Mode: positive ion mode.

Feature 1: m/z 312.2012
- TALL (25-100%): 89.0597 [C4H9O2+]	103.0389 [C4H7O3+]	110.0713	152.0820	155.1066 [C9H15O2+]	156.1102	177.0497	180.0770	251.1253	288.9276
ID: C13H30NO7+; most likely C13H26O7 as [M+NH4]+. No structure assigned. This scan alone may not settle the call. (p = 0.91). Elutes at 1.8 min.
Ranked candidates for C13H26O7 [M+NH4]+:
- CC(=O)COCCOCCOCCOCCOCCO (21%)
- something else (79%)

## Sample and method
Organism: Homo sapiens
MS platform: Q Exactive
Study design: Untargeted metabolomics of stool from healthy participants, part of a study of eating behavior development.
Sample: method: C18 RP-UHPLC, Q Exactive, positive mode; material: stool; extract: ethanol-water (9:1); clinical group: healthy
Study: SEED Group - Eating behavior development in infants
